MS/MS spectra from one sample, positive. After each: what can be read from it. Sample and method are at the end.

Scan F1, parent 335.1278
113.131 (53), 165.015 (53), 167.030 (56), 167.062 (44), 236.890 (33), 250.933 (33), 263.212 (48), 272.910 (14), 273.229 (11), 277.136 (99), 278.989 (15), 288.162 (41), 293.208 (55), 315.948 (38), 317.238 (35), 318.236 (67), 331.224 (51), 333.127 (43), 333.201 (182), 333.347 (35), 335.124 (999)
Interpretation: Tentative composition C19H20NaO4+. This ion alone may not settle the call. Retention time: 6.1 min.

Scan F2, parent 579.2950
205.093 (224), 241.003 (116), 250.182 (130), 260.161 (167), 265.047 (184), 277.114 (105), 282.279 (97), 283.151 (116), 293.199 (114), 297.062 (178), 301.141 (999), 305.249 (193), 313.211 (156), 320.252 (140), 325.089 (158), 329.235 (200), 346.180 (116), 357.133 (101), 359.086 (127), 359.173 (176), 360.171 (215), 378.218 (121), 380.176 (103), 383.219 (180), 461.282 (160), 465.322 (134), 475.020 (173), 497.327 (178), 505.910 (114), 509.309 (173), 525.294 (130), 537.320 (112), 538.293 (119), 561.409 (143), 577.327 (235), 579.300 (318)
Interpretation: Ion formula C32H44NaO8+; adduct and structure open. This ion alone may not settle the call. Retention time: 6.2 min.

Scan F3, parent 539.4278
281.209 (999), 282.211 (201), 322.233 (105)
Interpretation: Ion C30H60NaO6+, likely [2M+Na]+ of C15H30O3; structure open. This ion alone may not settle the call. Retention time: 6.7 min.
Annotated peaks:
281.209 C15H30NaO3+

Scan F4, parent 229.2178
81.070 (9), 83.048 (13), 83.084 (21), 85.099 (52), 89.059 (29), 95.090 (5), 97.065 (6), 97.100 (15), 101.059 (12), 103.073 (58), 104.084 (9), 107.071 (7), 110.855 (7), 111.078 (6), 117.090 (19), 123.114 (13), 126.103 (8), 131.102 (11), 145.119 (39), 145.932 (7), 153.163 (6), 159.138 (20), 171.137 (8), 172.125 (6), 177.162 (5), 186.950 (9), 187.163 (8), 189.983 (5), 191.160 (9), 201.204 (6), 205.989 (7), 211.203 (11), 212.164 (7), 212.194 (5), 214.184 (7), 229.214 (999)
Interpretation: Small ions: 159.138 C9H19O2+. Retention time: 6.9 min.

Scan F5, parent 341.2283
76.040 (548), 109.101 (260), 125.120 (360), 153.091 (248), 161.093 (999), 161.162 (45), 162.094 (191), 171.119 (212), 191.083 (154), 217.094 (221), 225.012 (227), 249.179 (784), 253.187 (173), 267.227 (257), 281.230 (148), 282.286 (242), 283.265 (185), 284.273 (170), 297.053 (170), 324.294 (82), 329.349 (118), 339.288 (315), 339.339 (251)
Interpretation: Mass differences fit C2H2O3 to 267.227. Small ions: 109.101 C8H13+, 76.040 C2H6NO2+. Retention time: 7.4 min.

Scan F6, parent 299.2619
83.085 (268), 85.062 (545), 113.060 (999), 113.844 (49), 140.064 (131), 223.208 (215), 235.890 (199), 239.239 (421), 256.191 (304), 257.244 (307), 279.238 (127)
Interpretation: Mass differences fit C2H4O2 to 239.239. Small ions: 83.085 C6H11+. Retention time: 7.4 min.

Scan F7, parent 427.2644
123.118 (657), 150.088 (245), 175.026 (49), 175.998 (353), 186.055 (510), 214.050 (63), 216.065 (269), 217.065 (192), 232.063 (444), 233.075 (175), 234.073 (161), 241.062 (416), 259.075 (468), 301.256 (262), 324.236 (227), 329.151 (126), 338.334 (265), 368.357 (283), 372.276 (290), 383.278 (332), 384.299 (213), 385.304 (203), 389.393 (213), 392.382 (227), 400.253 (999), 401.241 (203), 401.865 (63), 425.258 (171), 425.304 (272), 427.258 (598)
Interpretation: Mass differences fit HCN to 400.253. Small ions: 123.118 C9H15+. Retention time: 7.7 min.

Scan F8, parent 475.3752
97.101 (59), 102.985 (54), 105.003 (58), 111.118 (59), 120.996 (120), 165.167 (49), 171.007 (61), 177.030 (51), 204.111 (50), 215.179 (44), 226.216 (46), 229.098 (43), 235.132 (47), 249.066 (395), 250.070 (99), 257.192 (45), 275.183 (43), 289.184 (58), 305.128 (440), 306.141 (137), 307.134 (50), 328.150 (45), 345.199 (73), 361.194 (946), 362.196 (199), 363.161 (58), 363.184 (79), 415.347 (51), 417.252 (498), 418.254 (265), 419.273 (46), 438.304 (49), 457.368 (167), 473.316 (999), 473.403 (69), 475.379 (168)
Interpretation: Tentative composition C30H51O4+. A better scan would help confirm this. Much of the strong signal is not assigned to this ion. Retention time: 8.2 min.

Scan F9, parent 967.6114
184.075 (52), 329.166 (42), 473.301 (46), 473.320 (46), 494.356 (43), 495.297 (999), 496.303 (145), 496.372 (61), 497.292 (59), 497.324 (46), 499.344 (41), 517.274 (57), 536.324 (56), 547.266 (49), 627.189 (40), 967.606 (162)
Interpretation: Ion C58H90NaO6P2+, likely [2M+Na]+ of C29H45O3P; structure open. This ion alone may not settle the call. Retention time: 8.2 min.

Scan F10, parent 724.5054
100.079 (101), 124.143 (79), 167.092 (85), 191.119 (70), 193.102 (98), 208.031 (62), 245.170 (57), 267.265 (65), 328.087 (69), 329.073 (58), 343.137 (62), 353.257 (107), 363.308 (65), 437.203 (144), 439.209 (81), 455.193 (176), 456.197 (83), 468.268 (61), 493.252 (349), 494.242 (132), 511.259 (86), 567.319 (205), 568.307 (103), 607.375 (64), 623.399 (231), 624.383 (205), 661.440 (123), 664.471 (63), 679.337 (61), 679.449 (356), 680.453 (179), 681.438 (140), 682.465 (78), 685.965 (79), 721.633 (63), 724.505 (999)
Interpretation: Mass differences fit C2H7N to 679.449. Retention time: 9.0 min.

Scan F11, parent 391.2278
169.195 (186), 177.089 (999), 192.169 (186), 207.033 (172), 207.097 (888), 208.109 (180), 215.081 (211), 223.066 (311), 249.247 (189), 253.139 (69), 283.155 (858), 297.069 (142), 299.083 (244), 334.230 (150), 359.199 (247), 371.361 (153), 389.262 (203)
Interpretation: Tentatively Hexa(methoxymethyl)melamine, COCN(COC)c1nc(N(COC)COC)nc(N(COC)COC)n1 (C15H30N6O6, [M+H]+). A better scan would help confirm this. Retention time: 9.5 min.
Annotated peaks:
253.139 C9H21N2O6+
223.066 C5H11N4O6+
215.081 C12H11N2O2+
177.089 C7H9N6+
Ranked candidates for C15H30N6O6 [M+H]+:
Hexa(methoxymethyl)melamine, COCN(COC)c1nc(N(COC)COC)nc(N(COC)COC)n1, p=68%
something else, p=32%

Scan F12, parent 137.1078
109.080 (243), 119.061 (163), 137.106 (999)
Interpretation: Tentative composition C8H13N2+. A better scan would help confirm this. Retention time: 9.9 min.

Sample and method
Organism or sample type: Homo sapiens
Instrument: maXis
Study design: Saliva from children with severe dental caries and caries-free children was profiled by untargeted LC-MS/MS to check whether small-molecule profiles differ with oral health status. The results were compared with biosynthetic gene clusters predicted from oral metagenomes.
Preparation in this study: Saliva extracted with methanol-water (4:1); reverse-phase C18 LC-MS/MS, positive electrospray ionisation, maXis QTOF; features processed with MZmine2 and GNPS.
Sample: extract: methanol-water (4:1); method: C18 reverse phase, ESI positive, maXis; dentition stage: Mixed; material: saliva; clinical group: healthy, caries free
Data set: Children Saliva
Repository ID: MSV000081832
